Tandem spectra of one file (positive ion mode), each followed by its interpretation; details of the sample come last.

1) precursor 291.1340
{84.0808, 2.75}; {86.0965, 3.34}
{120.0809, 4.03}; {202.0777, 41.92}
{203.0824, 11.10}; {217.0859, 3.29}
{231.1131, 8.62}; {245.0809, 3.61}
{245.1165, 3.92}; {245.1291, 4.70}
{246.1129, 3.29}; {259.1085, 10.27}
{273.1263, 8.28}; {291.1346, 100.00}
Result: Tentative composition C15H19N2O4+. Another ion of the same compound would help confirm this. RT = 167 s

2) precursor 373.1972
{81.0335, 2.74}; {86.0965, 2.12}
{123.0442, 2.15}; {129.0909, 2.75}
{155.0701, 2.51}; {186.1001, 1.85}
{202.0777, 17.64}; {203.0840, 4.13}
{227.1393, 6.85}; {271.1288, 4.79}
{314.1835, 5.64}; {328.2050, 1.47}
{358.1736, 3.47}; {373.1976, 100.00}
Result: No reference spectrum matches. No formula scored well. Mass differences fit C6H10O4 to 227.1393. Small ions: 155.0701 C8H11O3+, 129.0909 C7H13O2+, 123.0442 C7H7O2+, 86.0965 C5H12N+, 81.0335 C5H5O+. RT = 177 s

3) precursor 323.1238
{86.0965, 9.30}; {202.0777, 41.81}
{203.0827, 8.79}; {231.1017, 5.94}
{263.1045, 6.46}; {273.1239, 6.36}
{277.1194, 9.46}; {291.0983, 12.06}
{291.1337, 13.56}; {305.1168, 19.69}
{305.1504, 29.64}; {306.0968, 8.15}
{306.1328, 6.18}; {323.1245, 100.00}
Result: Tentative composition C15H19N2O6+. A better scan would help confirm this. RT = 179 s

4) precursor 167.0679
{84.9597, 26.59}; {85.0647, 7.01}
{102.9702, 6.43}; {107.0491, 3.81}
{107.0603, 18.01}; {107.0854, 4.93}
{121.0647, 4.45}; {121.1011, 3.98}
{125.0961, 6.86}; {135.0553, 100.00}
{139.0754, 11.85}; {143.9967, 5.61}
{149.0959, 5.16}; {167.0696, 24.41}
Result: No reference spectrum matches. No formula scored well. Small ions: 107.0603 C6H7N2+, 85.0647 C5H9O+. RT = 183 s

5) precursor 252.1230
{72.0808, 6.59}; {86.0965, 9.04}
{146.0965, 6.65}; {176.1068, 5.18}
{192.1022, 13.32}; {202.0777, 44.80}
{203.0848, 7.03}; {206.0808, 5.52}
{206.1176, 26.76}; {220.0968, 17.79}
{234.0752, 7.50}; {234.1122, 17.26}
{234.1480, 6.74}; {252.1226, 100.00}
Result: Ion C13H18NO4+, likely [M+H]+ of C13H17NO4; structure open. (p = 0.95). RT = 185 s.
Peaks:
252.1226 C13H18NO4+ (precursor)
234.1122 C13H16NO3+ (H2O lost)
220.0968 C12H14NO3+ (CH4O lost)
206.1176 C12H16NO2+ (CH2O2 lost)
206.0808 C11H12NO3+ (C2H6O lost)
192.1022 C11H14NO2+ (C2H4O2 lost)
176.1068 C11H14NO+ (C2H4O3 lost)
146.0965 C10H12N+
86.0965 C5H12N+
72.0808 C4H10N+

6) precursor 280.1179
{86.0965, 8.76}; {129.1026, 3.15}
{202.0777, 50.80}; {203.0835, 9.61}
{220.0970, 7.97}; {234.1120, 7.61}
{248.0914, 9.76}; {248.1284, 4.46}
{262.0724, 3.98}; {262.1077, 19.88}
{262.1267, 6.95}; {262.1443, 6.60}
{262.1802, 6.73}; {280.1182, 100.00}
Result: Tentative composition C14H18NO5+. RT = 175 s

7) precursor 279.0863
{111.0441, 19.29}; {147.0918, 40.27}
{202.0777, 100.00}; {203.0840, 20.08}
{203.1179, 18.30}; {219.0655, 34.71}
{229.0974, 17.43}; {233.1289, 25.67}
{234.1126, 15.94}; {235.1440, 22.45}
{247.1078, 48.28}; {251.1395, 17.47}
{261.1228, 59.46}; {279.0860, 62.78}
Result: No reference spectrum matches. No formula scored well. Mass differences fit C2H4O2 to 219.0655. Small ions: 147.0918 C9H11N2+, 111.0441 C6H7O2+. RT = 178 s

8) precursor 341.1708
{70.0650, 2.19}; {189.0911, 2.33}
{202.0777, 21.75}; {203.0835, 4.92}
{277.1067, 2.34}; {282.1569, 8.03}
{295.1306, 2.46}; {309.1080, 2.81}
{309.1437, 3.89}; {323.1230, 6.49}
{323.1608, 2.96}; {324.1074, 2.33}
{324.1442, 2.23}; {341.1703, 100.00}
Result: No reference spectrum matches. Ranked ion formulas (unconfirmed): C16H25N2O6+ (score 0.89, explains 49%). Top candidate: [M+H]+ of C16H24N2O6. Under C16H25N2O6+: main product ions: 324.1442 C16H22NO6+, 323.1608 C16H23N2O5+, 309.1437 C15H21N2O5+, 277.1067 C15H17O5+, 189.0911 C12H13O2+, 70.0650 C4H8N+. Mass differences fit NH3 to 324.1442, H2O to 323.1608, CH4O to 309.1437. RT = 184 s

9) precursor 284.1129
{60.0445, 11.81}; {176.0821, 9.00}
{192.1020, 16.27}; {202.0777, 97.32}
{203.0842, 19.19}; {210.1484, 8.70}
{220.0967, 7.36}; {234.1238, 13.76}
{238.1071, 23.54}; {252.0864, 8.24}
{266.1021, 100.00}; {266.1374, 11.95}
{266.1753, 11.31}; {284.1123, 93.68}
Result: Ion C13H18NO6+, likely [M+H]+ of C13H17NO6; structure open. RT = 177 s

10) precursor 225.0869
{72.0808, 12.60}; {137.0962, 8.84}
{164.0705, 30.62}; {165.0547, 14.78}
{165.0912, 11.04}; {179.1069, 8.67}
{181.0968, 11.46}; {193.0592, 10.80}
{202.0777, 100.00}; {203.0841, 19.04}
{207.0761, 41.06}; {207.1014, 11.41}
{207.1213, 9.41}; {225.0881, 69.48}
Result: Tentative composition C10H13N2O4+. The call may need more than this one scan. RT = 177 s

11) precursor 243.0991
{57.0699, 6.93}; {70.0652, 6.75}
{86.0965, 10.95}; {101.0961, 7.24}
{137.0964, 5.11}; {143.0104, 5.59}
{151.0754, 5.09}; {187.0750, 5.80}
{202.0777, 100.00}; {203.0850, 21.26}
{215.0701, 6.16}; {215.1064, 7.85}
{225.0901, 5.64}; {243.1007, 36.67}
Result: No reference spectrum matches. No formula scored well. Small ions: 151.0754 C9H11O2+, 137.0964 C9H13O+, 101.0961 C6H13O+, 86.0965 C5H12N+, 70.0652 C4H8N+, 57.0699 C4H9+. RT = 178 s

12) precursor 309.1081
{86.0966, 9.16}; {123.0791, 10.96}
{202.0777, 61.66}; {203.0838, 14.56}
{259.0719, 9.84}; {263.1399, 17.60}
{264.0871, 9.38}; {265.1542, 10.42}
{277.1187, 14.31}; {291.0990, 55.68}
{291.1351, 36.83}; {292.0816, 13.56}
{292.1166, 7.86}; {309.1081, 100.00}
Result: Tentative composition C14H17N2O6+. A better scan would help confirm this. RT = 170 s

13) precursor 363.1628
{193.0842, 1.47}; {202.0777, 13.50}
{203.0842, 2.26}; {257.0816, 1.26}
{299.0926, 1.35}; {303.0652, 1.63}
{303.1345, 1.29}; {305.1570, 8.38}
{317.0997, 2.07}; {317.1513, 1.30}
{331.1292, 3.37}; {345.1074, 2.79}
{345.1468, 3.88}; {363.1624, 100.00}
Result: Probably not a sample metabolite as such: calcium adduct ion, CaC14H31N2O4S+. (p = 0.64). RT = 181 s

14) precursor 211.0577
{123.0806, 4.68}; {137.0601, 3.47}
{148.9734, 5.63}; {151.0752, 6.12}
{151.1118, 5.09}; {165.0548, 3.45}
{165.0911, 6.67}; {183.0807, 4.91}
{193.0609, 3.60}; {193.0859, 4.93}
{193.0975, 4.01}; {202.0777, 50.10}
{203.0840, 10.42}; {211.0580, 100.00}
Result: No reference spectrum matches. No formula scored well. RT = 174 s

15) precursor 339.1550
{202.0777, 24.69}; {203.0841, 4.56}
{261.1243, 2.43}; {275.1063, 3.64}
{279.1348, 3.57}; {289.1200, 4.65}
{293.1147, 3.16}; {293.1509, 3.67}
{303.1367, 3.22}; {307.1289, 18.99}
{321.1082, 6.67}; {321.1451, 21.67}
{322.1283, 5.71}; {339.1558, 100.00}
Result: The ion is C16H23N2O6+. Another ion of the same compound would help confirm this. RT = 170 s

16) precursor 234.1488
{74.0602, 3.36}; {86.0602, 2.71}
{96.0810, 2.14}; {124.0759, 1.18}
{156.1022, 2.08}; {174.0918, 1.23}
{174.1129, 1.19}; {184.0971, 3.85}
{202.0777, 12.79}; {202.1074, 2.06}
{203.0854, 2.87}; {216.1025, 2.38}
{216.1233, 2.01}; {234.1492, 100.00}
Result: The ion is C14H20NO2+. May be an in-source fragment. RT = 180 s

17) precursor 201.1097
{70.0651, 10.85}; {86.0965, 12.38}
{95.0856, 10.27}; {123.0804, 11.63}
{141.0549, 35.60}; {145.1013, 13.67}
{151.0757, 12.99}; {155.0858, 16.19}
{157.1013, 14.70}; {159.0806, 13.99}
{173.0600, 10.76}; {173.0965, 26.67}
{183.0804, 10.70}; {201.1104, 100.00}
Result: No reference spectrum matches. No formula scored well. Small ions: 141.0549 C7H9O3+, 70.0651 C4H8N+. Possible markers: 70.0651 (proline immonium). RT = 167 s

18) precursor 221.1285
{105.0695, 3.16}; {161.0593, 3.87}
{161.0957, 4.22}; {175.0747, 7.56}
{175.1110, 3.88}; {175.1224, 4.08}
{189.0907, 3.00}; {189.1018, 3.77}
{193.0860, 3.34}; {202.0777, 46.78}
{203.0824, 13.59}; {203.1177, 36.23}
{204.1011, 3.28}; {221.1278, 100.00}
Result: Ion C12H17N2O2+, likely [M+H]+ of C12H16N2O2; structure open. RT = 174 s

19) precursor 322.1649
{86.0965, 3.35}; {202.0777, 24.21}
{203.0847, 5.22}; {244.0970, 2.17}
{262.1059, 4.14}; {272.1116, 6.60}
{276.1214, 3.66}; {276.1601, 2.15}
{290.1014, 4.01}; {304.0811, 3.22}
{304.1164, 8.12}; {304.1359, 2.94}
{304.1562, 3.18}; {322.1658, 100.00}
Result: Tentative composition C17H24NO5+. The call may need more than this one scan. RT = 183 s

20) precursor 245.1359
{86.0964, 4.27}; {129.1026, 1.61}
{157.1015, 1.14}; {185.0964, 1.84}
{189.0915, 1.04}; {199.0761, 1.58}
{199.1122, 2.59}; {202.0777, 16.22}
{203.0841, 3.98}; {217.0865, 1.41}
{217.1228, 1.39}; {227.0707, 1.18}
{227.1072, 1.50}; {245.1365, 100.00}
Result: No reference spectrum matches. No formula scored well. Small ions: 157.1015 C12H13+, 129.1026 C6H13N2O+, 86.0964 C5H12N+. Possible markers: 86.0964 (leucine or isoleucine immonium). RT = 180 s

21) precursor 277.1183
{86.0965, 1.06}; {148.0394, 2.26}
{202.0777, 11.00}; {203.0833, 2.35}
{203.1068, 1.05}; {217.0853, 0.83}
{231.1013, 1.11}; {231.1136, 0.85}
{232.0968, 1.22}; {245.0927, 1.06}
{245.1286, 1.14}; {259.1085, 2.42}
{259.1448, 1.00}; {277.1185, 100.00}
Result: Tentative composition C14H17N2O4+. RT = 171 s

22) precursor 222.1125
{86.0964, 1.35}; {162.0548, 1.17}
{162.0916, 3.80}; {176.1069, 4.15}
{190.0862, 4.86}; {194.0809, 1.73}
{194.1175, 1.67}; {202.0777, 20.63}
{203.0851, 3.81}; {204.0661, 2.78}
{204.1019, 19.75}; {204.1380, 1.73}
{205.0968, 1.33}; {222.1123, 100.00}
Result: The ion is C12H16NO3+. (p = 0.99). RT = 177 s.
Peaks:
222.1123 C12H16NO3+ (precursor)
204.1019 C12H14NO2+ (H2O lost)
194.1175 C11H16NO2+ (CO lost)
194.0809 C10H12NO3+ (C2H4 lost)
190.0862 C11H12NO2+ (CH4O lost)
176.1069 C11H14NO+ (CH2O2 lost)
162.0916 C10H12NO+ (C2H4O2 lost)
162.0548 C9H8NO2+ (C3H8O lost)
86.0964 C5H12N+

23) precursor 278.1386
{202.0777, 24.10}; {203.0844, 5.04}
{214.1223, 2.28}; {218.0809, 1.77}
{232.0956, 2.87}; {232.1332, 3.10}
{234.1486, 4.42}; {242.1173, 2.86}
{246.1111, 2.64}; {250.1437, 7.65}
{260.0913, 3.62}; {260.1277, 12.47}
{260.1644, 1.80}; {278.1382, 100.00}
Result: Tentative composition C15H20NO4+. RT = 175 s

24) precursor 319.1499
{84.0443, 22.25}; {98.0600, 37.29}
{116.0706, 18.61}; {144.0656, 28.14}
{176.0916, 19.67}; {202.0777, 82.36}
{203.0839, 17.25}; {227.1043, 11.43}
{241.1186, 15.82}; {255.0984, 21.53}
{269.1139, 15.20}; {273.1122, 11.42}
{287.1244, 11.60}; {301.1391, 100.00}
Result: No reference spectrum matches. No formula scored well. Mass differences fit H2O to 301.1391, CH4O to 287.1244, C8H13NO5 to 116.0706. Small ions: 144.0656 C6H10NO3+, 116.0706 C5H10NO2+, 98.0600 C5H8NO+, 84.0443 C4H6NO+. Possible markers: 84.0443 (glutamate or glutamine fragment). RT = 177 s

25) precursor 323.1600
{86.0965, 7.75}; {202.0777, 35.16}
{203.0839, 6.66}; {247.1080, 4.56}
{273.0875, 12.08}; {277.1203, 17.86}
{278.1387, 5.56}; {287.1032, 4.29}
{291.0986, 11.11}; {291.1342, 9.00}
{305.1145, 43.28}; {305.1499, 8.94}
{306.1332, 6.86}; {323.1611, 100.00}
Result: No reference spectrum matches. No formula scored well. Mass differences fit NH3 to 306.1332, H2O to 305.1499, CH4O to 291.1342, CH3NO to 278.1387. Small ions: 86.0965 C5H12N+. Possible markers: 86.0965 (leucine or isoleucine immonium). RT = 167 s

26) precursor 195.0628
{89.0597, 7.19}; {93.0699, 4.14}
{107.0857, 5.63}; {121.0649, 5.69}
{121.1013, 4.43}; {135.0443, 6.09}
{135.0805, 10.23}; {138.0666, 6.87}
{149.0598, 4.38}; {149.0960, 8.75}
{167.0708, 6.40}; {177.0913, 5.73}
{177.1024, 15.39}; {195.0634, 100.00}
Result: The ion is C8H12NaO4+. Another ion of the same compound would help confirm this. RT = 171 s

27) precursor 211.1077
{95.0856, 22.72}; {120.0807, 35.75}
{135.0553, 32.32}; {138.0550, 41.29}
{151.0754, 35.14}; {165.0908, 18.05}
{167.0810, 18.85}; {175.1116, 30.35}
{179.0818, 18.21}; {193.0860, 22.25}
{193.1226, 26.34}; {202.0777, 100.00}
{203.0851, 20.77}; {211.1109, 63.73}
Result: Tentative composition C10H15N2O3+. The call may need more than this one scan. (p = 0.84). RT = 183 s.
Peaks:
179.0818 C9H11N2O2+ (CH4O lost)
167.0810 C8H11N2O2+ (C2H4O lost)
151.0754 C9H11O2+ (CH4N2O lost)
138.0550 C7H8NO2+ (C3H7NO lost)
135.0553 C7H7N2O+ (C3H8O2 lost)
120.0807 C8H10N+ (C2H5NO3 lost)
95.0856 C7H11+

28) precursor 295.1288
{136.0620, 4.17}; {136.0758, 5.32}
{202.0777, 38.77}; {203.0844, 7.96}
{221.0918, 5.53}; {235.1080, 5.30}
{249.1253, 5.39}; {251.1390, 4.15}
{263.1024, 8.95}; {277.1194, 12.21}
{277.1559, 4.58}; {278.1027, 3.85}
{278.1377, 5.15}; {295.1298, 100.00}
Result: Ion C14H19N2O5+, likely [M+H]+ of C14H18N2O5; structure open. RT = 169 s

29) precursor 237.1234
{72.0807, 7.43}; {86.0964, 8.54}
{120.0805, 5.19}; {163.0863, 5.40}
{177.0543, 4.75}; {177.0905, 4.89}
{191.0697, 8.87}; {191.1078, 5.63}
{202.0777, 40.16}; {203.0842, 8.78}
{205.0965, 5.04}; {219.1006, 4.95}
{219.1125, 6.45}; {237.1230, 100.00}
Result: Ion C12H17N2O3+, likely [M+H]+ of C12H16N2O3; structure open. RT = 183 s

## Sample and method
Listed for the study as a whole: Synechococcus, environmental samples
Instrument: Orbitrap Exploris 480
Preparation in this study: Seawater DOM extracted by PPL SPE, mixed with Synechococcus methanol extract, redissolved in 50% methanol. Hypersil Gold C18 column, water/acetonitrile with 0.1% formic acid gradient, Orbitrap Exploris 480, HESI positive mode, MS2 DDA.
Study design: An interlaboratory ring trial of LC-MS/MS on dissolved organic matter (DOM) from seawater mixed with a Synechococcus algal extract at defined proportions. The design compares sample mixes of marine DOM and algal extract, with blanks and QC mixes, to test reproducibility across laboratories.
Sample metadata: material: DOM extract with medium algal extract (15 ug); method: Pos mode, MS2, Orbitrap Exploris 480, C18
Data set: DOM Interlab Ring Trial LCMS - Lab 26
